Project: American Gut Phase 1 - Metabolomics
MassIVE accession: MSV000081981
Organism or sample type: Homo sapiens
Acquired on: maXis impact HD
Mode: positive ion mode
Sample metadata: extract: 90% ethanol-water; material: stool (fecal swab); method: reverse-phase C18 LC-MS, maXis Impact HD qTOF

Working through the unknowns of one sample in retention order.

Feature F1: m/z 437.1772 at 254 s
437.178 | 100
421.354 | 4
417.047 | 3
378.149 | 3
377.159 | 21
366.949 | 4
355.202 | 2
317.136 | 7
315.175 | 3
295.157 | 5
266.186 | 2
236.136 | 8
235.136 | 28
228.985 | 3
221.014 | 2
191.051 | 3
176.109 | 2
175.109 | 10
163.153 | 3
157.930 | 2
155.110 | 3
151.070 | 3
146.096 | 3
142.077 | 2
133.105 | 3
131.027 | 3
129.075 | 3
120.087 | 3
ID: Best ion formula, uncertain: C20H30NaO9+. This scan alone may not settle the call.

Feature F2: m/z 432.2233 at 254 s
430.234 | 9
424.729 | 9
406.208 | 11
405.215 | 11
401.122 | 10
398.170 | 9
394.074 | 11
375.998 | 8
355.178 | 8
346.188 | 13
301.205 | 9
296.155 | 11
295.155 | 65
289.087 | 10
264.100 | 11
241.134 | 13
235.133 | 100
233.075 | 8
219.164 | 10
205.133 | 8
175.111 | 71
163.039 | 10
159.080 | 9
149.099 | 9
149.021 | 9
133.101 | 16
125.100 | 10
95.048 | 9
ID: Best ion formula, uncertain: C20H34NO9+.
Assigned peaks: 133.101 C10H13+; 159.080 C11H11O+; 163.039 C9H7O3+; 235.133 C14H19O3+ (loss of C6H15NO6); 295.155 C16H23O5+ (loss of C4H11NO4); 406.208 C18H32NO9+ (loss of C2H2)

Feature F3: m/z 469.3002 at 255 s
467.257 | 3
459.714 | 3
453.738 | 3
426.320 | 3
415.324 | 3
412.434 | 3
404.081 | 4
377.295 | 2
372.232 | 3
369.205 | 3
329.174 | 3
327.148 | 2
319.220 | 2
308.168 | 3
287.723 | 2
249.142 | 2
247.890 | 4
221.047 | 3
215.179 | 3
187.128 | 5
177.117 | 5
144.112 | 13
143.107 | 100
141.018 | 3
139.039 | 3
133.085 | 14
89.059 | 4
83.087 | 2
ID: The ion is C22H45O10+. This scan alone may not settle the call.
Assigned peaks: 133.085 C6H13O3+; 143.107 C8H15O2+

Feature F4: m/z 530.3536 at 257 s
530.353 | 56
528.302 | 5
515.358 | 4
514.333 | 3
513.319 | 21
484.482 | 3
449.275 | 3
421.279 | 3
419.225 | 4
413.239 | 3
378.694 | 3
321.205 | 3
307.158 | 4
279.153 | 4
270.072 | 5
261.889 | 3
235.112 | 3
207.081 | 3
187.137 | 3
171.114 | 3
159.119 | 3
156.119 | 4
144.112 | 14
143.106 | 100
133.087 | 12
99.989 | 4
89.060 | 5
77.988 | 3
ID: Best ion formula, uncertain: C24H52NO11+.
Assigned peaks: 89.060 C4H9O2+; 133.087 C6H13O3+; 143.106 C8H15O2+; 530.353 precursor

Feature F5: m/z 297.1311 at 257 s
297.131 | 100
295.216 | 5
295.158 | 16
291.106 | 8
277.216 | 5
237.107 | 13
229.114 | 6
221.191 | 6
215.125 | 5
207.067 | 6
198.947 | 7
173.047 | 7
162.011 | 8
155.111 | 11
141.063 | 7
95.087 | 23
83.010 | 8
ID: The ion is C13H22NaO6+. This scan alone may not settle the call.

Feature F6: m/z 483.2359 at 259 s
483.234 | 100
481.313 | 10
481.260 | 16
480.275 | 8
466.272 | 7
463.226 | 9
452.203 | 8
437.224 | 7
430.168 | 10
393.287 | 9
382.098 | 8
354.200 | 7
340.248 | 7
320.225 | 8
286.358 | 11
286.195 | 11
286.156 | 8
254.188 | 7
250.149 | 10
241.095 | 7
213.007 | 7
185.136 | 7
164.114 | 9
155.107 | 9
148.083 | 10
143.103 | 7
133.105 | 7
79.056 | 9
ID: Best ion formula, uncertain: C26H36NaO7+. This ion alone may not settle the call.

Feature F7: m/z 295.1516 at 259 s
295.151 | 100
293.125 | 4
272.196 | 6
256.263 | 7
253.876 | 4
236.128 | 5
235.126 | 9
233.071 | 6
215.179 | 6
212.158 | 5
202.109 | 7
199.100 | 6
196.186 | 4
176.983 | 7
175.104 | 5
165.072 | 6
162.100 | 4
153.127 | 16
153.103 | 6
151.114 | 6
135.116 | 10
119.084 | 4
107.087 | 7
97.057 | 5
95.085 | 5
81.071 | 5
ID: Best ion formula, uncertain: C14H24NaO5+. This scan alone may not settle the call.

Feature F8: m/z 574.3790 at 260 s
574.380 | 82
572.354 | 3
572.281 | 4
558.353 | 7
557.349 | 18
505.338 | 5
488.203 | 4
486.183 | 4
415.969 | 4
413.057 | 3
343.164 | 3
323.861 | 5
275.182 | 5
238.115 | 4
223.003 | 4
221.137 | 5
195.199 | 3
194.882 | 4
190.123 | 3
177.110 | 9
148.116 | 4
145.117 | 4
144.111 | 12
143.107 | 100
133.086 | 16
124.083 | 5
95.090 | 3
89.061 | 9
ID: The ion is C26H56NO12+. This scan alone may not settle the call.
Assigned peaks: 89.061 C4H9O2+; 133.086 C6H13O3+; 143.107 C8H15O2+; 574.380 precursor

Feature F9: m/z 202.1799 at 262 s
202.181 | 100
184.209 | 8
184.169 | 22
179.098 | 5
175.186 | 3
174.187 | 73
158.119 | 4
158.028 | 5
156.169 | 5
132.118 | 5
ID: The ion is C11H24NO2+. This scan alone may not settle the call.

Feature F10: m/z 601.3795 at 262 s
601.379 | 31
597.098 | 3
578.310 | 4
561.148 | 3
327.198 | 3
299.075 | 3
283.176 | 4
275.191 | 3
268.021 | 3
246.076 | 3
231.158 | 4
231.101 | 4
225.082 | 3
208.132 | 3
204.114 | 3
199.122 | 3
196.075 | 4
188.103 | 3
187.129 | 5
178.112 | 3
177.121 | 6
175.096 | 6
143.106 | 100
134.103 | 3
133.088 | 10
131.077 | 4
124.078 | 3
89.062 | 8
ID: Best ion formula, uncertain: C28H57O13+.
Assigned peaks: 143.106 C8H15O2+; 175.096 C8H15O4+; 231.158 C12H23O4+; 601.379 precursor

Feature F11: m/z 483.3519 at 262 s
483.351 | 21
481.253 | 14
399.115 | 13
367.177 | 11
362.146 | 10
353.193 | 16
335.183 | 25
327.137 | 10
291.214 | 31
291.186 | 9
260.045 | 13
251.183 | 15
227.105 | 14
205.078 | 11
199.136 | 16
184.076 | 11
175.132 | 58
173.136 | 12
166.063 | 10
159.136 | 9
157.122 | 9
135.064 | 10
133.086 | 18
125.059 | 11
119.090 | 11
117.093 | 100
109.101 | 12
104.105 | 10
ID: The ion is C24H51O9+. This scan alone may not settle the call. Much of the strong signal is not assigned to this ion.

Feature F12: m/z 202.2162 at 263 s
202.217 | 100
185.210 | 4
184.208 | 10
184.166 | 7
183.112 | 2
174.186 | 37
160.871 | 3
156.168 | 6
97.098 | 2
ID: Ion C12H28NO+, likely [M+H]+ of C12H27NO; structure open. This scan alone may not settle the call.
Structure candidates for C12H27NO [M+H]+, most likely first: 1-(nonylamino)propan-2-ol, CCCCCCCCCNCC(C)O 27%; none of these 73%
Assigned peaks: 174.186 C10H24NO+ (loss of C2H4); 202.217 precursor

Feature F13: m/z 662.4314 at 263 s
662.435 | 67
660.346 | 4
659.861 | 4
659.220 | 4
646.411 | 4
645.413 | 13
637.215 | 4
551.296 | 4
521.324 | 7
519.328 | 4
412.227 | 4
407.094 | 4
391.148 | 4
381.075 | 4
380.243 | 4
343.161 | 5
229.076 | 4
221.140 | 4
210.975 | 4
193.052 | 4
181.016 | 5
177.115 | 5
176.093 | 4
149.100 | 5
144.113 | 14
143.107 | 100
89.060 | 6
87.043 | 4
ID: The ion is C30H64NO14+. This scan alone may not settle the call.
Assigned peaks: 89.060 C4H9O2+; 143.107 C8H15O2+; 343.161 C13H27O10+; 662.435 precursor

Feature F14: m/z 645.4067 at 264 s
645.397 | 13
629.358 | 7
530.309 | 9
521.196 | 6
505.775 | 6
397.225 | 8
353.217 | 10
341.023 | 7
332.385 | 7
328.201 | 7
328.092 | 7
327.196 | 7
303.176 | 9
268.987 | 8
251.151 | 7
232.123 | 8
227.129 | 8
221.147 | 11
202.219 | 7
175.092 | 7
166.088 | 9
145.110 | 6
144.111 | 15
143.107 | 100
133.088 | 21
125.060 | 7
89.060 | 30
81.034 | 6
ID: The ion is C30H61O14+. This scan alone may not settle the call.
Assigned peaks: 81.034 C5H5O+; 89.060 C4H9O2+; 125.060 C7H9O2+; 143.107 C8H15O2+; 327.196 C21H27O3+; 353.217 C16H33O8+

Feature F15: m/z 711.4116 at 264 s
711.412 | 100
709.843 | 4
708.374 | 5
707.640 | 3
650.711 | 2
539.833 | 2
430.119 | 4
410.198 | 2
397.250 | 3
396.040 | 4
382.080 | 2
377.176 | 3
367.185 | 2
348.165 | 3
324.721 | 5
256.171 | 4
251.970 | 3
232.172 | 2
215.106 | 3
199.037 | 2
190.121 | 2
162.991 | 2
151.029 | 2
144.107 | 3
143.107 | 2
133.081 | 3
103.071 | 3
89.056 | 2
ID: Best ion formula, uncertain: C32H64NaO15+. This ion alone may not settle the call.
